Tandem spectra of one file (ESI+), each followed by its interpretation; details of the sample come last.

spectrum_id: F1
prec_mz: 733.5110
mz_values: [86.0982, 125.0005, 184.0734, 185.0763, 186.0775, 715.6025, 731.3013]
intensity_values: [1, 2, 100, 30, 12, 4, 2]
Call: Tentative formulas, best first: C38H74N2O9P+, score 0.17. Retention 6.5 min.

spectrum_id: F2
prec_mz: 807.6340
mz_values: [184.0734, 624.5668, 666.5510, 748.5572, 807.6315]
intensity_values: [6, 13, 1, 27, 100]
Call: The ion is C45H89N2NaO6P+. Retention 7.2 min.

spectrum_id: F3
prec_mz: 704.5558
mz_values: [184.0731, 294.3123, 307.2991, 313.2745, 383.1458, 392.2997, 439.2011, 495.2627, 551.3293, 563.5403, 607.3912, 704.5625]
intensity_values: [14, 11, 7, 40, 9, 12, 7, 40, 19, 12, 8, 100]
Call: The ion is C39H79NO7P+. Retention 7.6 min.

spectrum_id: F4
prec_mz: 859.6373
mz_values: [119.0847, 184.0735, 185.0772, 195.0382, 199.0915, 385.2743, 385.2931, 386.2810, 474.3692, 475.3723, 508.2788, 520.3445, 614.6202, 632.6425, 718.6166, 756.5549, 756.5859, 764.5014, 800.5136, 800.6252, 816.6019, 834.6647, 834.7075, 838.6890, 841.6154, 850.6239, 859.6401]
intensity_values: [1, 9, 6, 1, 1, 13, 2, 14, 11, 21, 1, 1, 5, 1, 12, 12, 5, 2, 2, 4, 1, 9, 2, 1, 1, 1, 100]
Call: Best ion formula, uncertain: C51H89NO7P+. The selected precursor is its M+1 isotope peak. Confidence 0.65. Retention 8.2 min.

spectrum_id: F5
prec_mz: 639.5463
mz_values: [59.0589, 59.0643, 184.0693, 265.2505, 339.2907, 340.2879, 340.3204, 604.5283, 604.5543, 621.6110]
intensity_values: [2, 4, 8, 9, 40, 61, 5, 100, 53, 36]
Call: Best ion formula, uncertain: C41H76KO2+. Another ion of the same compound would help confirm this. Much of the strong signal is not assigned to this ion. Retention 8.2 min.

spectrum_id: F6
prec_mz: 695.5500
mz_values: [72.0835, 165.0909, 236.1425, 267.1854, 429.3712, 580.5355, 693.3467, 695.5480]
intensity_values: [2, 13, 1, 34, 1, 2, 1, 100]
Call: Tentative formulas, best first: C47H71N2O2+, score 0.14. Retention 8.9 min.

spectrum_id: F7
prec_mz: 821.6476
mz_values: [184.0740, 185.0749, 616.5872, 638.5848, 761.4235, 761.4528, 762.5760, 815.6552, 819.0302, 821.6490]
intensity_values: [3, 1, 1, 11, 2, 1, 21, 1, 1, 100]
ion: [null, null, null, null, null, null, "C43H82NNaO6P+ (C3H9N lost)", null, null, "precursor"]
Call: Probably SM 41:2;O2, C46H91N2O6P, as [M+Na]+. Confidence 0.85. Retention 7.6 min.

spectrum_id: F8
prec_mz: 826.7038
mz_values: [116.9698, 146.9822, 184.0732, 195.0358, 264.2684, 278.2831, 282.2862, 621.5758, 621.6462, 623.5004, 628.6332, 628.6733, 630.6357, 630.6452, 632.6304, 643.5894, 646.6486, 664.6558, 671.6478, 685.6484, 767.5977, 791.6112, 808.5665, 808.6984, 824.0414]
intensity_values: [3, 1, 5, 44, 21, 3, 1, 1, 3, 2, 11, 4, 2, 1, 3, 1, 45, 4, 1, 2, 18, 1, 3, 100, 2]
ion: [null, null, "C5H15NO4P+", null, "C18H34N+", null, null, null, null, null, null, null, null, null, null, null, "C43H84NO2+", null, null, null, null, null, null, "C49H95NO5P+ (H2O lost)", null]
Call: Best ion formula, uncertain: C49H97NO6P+. Another ion of the same compound would help confirm this. Confidence 0.68. Retention 8.6 min.

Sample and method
Sample origin: Homo sapiens
Study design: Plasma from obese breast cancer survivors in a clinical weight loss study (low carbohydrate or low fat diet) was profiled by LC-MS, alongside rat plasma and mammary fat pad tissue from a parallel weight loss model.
Method: QTOF positive mode
Material: plasma
Project: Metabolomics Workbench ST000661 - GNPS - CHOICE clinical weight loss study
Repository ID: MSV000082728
